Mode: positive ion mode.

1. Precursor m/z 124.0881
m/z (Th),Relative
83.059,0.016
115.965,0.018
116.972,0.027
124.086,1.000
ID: Best ion formula, uncertain: C6H10N3+. Observed at 496 s.

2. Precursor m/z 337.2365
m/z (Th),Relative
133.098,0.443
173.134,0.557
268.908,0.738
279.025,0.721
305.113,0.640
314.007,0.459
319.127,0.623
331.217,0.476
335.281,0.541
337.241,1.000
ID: Best ion formula, uncertain: C20H33O4+. This scan alone may not settle the call. Observed at 304 s.

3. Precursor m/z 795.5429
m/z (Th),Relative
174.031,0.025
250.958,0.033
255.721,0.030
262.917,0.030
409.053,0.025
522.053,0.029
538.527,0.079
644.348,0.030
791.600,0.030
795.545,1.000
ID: Best ion formula, uncertain: C39H80NaO14+. This ion alone may not settle the call. Observed at 342 s.

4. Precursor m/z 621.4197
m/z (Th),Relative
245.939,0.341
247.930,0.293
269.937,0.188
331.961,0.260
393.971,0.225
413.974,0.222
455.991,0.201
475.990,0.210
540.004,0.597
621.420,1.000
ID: Ion formula C30H62NaO11+; adduct and structure open. This ion alone may not settle the call. Some main peaks are unassigned, so the spectrum may be mixed. Observed at 294 s.

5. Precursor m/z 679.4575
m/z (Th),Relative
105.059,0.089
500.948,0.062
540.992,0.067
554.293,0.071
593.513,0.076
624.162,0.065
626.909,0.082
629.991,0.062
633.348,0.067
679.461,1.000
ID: Best ion formula, uncertain: C33H68NaO12+. This ion alone may not settle the call. Observed at 307 s.

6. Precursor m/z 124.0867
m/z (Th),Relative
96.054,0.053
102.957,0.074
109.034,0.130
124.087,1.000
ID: Ion formula C6H10N3+; adduct and structure open. This scan alone may not settle the call. Observed at 436 s.

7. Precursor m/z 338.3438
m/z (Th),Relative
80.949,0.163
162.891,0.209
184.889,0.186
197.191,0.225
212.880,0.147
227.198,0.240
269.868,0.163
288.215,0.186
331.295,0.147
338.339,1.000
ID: Ion formula C22H44NO+; adduct and structure open. This scan alone may not settle the call. Observed at 457 s.

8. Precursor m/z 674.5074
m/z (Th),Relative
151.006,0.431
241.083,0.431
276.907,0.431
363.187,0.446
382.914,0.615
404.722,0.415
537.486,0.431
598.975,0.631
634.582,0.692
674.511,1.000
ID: Best ion formula, uncertain: C33H72NO12+. This scan alone may not settle the call. Some main peaks are unassigned, so the spectrum may be mixed. Observed at 311 s.

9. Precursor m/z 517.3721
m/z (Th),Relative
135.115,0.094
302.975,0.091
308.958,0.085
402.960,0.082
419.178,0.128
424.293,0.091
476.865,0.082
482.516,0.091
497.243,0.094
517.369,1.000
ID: Ion formula C26H54NaO8+; adduct and structure open. This ion alone may not settle the call. Observed at 388 s.

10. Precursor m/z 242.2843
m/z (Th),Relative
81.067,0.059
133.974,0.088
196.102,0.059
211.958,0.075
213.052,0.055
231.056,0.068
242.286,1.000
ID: Ion formula C16H36N+; adduct and structure open. Observed at 410 s.

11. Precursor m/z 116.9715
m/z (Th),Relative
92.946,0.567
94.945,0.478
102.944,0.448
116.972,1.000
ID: Likely inorganic or metal-containing ion. Observed at 489 s.

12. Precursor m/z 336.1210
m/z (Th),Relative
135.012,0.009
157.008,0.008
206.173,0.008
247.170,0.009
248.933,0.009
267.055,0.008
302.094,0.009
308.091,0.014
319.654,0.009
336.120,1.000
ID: Precursor loses C2H4 to 308.091. Ion formula C18H19NNaO4+; adduct and structure open. This ion alone may not settle the call. Observed at 289 s.

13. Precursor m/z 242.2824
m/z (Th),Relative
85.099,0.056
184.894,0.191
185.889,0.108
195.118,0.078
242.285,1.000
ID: Best ion formula, uncertain: C16H36N+. This scan alone may not settle the call. Observed at 474 s.

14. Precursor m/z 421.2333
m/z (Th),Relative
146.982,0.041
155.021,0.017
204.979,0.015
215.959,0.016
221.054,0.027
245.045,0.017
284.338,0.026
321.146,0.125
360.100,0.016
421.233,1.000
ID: [M+Na]+ of C18H39O7P; best candidate, uncertain: Tri(butoxyethyl)phosphate, CCCCOCCOP(=O)(OCCOCCCC)OCCOCCCC. Likely class: Organic phosphoric acids and derivatives. Observed at 358 s.
Possible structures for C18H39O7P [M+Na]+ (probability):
0.65 Tri(butoxyethyl)phosphate, CCCCOCCOP(=O)(OCCOCCCC)OCCOCCCC
0.35 none of these

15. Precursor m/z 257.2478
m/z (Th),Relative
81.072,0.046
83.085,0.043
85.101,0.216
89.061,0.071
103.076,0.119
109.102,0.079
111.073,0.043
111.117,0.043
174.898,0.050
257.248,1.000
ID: C16H33O2+; most likely C16H32O2 as [M+H]+. No structure assigned. Likely class: Fatty Acyls. Observed at 449 s.
Possible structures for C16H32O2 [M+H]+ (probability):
0.07 Methyl pentadecanoate, CCCCCCCCCCCCCCC(=O)OC
0.04 Palmitic acid, CCCCCCCCCCCCCCCC(=O)O
0.89 none of these

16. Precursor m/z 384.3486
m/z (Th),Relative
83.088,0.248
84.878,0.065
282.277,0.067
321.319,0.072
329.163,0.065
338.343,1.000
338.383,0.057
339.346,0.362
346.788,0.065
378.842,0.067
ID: Precursor loses CH2O2 to 338.343. C23H46NO3+; most likely C23H45NO3 as [M+H]+. No structure assigned. This scan alone may not settle the call. Observed at 456 s.

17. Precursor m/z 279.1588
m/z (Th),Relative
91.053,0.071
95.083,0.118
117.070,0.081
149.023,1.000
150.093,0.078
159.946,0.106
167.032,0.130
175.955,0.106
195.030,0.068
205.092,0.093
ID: Main product ions: 149.023 C8H5O3+, 117.070 C9H9+. C16H23O4+; most likely C16H22O4 as [M+H]+. No structure assigned. Likely class: Benzene and substituted derivatives. Observed at 365 s.
Possible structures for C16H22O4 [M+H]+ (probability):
0.07 Dibutyl phthalate, CCCCOC(=O)c1ccccc1C(=O)OCCCC
0.04 Diisobutyl phthalate, CC(C)COC(=O)c1ccccc1C(=O)OCC(C)C
0.89 none of these

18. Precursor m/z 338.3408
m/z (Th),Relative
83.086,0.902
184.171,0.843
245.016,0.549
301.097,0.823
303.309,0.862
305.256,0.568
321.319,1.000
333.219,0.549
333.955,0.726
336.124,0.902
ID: Assigned ions: 184.171 C11H22NO+, 83.086 C6H11+. Best ion formula, uncertain: C22H44NO+. Observed at 419 s.

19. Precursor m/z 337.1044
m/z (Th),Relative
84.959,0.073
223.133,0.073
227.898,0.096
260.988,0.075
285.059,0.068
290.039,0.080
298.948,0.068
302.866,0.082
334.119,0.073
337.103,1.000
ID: Best ion formula, uncertain: C18H18NaO5+. This ion alone may not settle the call. Observed at 337 s.

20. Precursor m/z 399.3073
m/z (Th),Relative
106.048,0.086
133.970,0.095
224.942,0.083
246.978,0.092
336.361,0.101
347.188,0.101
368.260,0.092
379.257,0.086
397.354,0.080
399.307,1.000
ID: Best ion formula, uncertain: C21H44NaO5+. This ion alone may not settle the call. Observed at 394 s.

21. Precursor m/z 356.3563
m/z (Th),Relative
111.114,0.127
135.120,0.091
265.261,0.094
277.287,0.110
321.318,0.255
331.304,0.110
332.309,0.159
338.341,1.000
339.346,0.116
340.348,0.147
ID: Precursor loses H2O + NH3 to 321.318. No formula scored well. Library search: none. Observed at 421 s.

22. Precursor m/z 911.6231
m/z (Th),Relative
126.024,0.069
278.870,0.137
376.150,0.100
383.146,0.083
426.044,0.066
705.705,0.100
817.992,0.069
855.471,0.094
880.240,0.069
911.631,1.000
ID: Best ion formula, uncertain: C45H92NaO16+. This ion alone may not settle the call. Observed at 370 s.

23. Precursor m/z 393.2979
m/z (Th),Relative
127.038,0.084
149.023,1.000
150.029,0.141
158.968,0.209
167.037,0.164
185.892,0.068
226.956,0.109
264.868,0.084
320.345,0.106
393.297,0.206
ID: Best ion formula, uncertain: C24H41O4+. This scan alone may not settle the call. Observed at 493 s.

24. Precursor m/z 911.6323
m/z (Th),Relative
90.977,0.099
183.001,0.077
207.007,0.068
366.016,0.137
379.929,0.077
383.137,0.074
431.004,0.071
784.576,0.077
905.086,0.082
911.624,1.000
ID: Ion formula C45H92NaO16+; adduct and structure open. This ion alone may not settle the call. Observed at 372 s.

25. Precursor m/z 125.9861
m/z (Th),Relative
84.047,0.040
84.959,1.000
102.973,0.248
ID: Probably not a sample metabolite as such: calcium adduct ion, CaC3H4NO2+. Observed at 312 s.

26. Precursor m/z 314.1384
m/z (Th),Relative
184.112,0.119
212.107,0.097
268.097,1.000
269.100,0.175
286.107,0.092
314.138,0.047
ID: Precursor loses C2H6O to 268.097. Main product ions: 268.097 C16H14NO3+, 184.112 C13H14N+. Likely Coumarin 314, CCOC(=O)c1cc2cc3c4c(c2oc1=O)CCCN4CCC3 (C18H19NO4, [M+H]+). Likely class: Coumarins and derivatives. Observed at 292 s.
Possible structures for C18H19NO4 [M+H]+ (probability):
0.89 Coumarin 314, CCOC(=O)c1cc2cc3c4c(c2oc1=O)CCCN4CCC3
0.11 none of these

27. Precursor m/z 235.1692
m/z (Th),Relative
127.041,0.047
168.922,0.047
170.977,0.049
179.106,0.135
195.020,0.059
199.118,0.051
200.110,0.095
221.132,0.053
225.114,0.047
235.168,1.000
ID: Precursor loses C4H8 to 179.106. C15H23O2+; most likely C15H22O2 as [M+H]+. No structure assigned. Observed at 344 s.

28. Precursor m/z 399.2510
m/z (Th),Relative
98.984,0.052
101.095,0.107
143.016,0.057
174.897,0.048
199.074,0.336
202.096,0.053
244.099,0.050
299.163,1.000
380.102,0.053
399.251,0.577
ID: Assigned ions: 299.163 C12H28O6P+, 199.074 C6H16O5P+. [M+H]+ of C18H39O7P; best candidate, uncertain: Tri(butoxyethyl)phosphate, CCCCOCCOP(=O)(OCCOCCCC)OCCOCCCC. Observed at 357 s.
Possible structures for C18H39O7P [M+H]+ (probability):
0.71 Tri(butoxyethyl)phosphate, CCCCOCCOP(=O)(OCCOCCCC)OCCOCCCC
0.09 tris[1-(2-methylpropoxy)ethyl] phosphate, CC(C)COC(C)OP(=O)(OC(C)OCC(C)C)OC(C)OCC(C)C
0.20 none of these

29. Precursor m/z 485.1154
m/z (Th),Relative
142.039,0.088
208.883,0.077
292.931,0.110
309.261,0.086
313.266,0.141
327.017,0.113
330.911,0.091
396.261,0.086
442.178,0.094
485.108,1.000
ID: Best ion formula, uncertain: C23H21F3N2NaO3S+. This ion alone may not settle the call. Observed at 411 s.

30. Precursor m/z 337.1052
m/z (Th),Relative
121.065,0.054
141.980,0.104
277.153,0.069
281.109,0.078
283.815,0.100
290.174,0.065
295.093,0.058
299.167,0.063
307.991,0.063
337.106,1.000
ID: Precursor loses C2H2O to 295.093. Ion formula C18H18NaO5+; adduct and structure open. This ion alone may not settle the call. Observed at 283 s.

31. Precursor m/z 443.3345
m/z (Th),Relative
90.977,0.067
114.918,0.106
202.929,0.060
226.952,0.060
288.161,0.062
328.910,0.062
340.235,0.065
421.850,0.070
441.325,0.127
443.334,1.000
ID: Best ion formula, uncertain: C23H48NaO6+. This ion alone may not settle the call. Observed at 395 s.

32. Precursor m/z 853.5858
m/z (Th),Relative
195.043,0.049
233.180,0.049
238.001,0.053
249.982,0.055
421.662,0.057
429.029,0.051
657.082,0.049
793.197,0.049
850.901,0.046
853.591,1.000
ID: Ion formula C42H86NaO15+; adduct and structure open. This ion alone may not settle the call. Observed at 356 s.

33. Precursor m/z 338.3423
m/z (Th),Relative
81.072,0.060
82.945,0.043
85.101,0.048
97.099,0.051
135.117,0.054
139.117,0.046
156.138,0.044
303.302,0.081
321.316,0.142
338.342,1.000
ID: Precursor loses NH3 to 321.316. Peaks explained: 321.316 C22H41O+, 303.302 C22H39+, 156.138 C9H18NO+, 135.117 C10H15+, 85.101 C6H13+. Likely the lipid FA 22:1 amide (C22H43NO, [M+H]+). Observed at 497 s.

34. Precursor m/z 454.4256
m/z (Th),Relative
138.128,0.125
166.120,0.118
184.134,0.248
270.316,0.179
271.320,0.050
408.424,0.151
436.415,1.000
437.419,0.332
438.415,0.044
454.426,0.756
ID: Precursor loses H2O to 436.415. Ion formula C28H56NO3+; adduct and structure open. This scan alone may not settle the call. Observed at 494 s.
Possible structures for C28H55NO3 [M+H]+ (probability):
0.29 10-(octadecylamino)-10-oxodecanoic acid, CCCCCCCCCCCCCCCCCCNC(=O)CCCCCCCCC(=O)O
0.71 none of these

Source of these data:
MS platform: impact
Run type: standard
Method: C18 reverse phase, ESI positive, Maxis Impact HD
Dataset: Malawi Legume Study
